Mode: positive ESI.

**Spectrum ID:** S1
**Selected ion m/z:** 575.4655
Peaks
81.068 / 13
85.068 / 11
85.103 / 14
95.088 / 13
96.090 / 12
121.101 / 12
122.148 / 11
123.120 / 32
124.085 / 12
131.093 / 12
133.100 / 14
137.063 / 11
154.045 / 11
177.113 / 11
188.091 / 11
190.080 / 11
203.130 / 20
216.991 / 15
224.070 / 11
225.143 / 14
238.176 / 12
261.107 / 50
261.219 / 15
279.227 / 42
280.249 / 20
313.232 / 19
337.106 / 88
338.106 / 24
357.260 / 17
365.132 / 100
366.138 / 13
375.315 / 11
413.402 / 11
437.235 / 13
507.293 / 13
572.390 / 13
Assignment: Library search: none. Formula: undetermined. Small ions: 133.100 C10H13+, 121.101 C9H13+. Retention 545 s.

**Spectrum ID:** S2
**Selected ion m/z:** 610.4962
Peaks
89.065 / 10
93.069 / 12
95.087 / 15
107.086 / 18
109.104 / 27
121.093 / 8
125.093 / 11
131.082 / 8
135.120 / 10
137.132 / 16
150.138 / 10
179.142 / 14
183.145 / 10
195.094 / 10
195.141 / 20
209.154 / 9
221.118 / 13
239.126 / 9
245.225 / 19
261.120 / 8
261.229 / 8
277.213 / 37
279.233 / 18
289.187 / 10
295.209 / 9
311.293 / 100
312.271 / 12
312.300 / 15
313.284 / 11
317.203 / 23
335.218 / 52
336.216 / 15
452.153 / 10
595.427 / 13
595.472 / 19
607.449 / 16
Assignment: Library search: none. Formula: undetermined. Small ions: 137.132 C10H17+, 107.086 C8H11+, 93.069 C7H9+. Retention 569 s.

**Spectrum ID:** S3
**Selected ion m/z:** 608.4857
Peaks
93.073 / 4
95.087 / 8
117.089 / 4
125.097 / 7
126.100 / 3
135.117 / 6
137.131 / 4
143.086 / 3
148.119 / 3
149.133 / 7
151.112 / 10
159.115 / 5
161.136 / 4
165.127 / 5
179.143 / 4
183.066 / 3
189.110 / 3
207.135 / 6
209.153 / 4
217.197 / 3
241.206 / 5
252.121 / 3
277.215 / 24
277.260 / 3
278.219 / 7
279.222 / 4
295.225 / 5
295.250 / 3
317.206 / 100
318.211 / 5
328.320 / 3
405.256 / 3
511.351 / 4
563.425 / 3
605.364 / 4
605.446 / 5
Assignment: Best ion formula, uncertain: C36H66NO6+. Much of the strong signal is not assigned to this ion. Retention 574 s.

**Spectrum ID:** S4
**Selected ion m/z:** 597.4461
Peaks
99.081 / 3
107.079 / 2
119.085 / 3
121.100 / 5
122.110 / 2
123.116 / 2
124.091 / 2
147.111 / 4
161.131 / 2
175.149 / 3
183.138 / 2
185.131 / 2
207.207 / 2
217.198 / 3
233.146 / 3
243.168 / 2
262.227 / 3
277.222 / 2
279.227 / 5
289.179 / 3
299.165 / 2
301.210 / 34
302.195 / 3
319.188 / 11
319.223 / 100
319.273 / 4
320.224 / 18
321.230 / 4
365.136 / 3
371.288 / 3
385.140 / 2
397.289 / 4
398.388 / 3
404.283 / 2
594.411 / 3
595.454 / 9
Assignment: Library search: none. Formula candidates: C33H61N2O7+ 0.36. Small ions: 121.100 C9H13+. Retention 594 s.

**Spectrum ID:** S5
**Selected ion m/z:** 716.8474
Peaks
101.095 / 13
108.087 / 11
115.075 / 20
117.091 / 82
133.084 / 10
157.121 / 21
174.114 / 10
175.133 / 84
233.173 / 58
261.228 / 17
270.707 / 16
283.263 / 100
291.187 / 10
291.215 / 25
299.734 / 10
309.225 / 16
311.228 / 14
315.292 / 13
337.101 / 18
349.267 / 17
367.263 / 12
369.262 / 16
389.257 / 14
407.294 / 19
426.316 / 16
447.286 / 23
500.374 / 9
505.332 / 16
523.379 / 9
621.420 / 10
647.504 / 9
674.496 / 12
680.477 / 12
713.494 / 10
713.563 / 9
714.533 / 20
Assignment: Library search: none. Formula: undetermined. Small ions: 117.091 C6H13O2+, 115.075 C6H11O2+. Retention 622 s.

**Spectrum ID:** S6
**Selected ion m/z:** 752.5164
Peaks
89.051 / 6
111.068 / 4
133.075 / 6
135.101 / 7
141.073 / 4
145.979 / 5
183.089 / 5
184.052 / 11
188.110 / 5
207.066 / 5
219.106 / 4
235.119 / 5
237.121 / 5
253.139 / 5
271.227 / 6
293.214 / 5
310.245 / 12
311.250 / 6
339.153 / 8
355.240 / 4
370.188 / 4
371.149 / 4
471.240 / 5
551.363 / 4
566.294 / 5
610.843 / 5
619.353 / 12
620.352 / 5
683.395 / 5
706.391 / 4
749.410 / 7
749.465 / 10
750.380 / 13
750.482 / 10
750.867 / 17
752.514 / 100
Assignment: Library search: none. Formula: undetermined. Small ions: 135.101 C6H15O3+. Retention 640 s.

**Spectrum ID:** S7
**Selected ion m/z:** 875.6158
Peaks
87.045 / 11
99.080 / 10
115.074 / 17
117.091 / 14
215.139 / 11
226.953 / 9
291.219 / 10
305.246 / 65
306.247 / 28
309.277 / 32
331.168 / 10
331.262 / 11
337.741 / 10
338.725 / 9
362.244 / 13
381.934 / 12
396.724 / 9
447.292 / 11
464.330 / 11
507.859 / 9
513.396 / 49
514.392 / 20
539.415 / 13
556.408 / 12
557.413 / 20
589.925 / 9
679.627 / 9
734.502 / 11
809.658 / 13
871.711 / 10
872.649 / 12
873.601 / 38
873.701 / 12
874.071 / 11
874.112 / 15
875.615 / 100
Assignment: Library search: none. Formula: undetermined. Small ions: 117.091 C6H13O2+, 87.045 C4H7O2+. Retention 648 s.

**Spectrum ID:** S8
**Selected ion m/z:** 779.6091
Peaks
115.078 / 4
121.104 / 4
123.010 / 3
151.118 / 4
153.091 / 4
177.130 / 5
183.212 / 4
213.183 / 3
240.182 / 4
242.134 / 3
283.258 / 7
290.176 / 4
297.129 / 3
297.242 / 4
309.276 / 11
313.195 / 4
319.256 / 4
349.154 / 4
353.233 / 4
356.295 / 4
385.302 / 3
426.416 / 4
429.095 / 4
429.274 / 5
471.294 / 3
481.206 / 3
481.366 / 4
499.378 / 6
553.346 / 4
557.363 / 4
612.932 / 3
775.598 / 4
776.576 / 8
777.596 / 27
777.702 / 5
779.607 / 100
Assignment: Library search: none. Formula: undetermined. Small ions: 153.091 C9H13O2+. Retention 659 s.

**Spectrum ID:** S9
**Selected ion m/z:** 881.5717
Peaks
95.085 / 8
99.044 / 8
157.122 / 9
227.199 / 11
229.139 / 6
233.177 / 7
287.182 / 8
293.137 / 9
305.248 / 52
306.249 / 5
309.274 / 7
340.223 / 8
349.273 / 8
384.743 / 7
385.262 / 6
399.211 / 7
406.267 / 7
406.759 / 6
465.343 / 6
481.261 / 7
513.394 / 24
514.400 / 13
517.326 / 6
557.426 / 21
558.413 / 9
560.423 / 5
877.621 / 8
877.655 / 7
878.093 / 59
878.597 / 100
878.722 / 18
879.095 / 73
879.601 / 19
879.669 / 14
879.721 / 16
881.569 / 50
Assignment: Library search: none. Formula: undetermined. Small ions: 157.122 C9H17O2+, 95.085 C7H11+. Retention 660 s.

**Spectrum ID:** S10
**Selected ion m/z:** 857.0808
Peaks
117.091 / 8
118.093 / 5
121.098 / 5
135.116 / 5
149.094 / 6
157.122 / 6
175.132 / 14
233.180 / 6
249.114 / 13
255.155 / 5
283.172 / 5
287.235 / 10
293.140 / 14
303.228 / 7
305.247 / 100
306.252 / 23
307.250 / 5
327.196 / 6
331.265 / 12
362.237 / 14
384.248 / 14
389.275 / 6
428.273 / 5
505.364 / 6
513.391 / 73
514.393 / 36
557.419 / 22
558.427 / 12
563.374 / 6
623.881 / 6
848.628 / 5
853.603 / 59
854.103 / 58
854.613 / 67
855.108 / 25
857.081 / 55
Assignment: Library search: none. Formula: undetermined. Small ions: 157.122 C9H17O2+, 135.116 C10H15+, 117.091 C6H13O2+. Retention 666 s.

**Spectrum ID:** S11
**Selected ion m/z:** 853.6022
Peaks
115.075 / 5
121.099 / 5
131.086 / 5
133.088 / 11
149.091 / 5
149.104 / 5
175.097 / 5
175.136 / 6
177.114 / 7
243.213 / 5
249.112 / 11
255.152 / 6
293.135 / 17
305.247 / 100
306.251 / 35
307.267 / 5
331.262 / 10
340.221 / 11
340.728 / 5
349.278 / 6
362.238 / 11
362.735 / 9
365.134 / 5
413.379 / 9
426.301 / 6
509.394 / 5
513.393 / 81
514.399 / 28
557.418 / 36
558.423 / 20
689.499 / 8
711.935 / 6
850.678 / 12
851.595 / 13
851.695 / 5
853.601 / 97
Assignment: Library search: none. Formula: undetermined. Small ions: 149.091 C5H13N2O3+, 131.086 C10H11+, 115.075 C6H11O2+. Retention 667 s.

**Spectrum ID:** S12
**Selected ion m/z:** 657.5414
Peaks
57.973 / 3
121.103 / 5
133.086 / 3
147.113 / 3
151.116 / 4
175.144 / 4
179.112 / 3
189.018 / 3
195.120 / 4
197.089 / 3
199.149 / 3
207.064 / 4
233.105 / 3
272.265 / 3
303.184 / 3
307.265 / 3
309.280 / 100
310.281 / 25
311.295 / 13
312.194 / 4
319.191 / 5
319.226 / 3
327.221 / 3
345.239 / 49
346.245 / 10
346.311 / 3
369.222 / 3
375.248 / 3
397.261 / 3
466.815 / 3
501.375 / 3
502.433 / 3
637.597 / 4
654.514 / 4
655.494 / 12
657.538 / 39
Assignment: Best ion formula, uncertain: C40H74NaO5+. Retention 670 s.

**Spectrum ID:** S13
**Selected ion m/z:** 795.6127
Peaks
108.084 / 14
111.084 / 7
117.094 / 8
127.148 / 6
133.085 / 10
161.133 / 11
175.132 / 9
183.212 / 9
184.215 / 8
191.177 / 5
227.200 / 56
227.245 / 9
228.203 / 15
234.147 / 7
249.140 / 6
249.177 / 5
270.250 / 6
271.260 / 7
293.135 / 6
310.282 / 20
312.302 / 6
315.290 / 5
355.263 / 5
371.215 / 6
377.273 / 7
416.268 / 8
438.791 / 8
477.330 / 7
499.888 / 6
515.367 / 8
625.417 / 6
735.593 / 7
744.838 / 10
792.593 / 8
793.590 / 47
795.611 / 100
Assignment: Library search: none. Formula: undetermined. Precursor loses C2H4O2 to 735.593. Small ions: 127.148 C9H19+. Retention 686 s.

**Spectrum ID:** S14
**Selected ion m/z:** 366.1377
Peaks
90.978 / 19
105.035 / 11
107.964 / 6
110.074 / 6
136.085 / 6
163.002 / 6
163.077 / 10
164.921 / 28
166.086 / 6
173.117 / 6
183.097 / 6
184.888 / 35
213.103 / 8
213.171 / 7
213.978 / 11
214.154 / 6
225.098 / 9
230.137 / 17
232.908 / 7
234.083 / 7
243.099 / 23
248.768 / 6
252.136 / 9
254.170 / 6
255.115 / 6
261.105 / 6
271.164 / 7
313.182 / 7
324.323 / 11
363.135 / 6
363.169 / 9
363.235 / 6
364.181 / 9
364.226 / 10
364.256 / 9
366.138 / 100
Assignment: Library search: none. Formula: undetermined. Small ions: 173.117 C9H17O3+. Retention 792 s.

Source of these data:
Sample origin: Homo sapiens
Acquired on: maXis
Study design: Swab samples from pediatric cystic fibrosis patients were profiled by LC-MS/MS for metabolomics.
Clinical group: pediatric cystic fibrosis
Method: maXis LC-MS/MS
Project: Pediatric CF samples
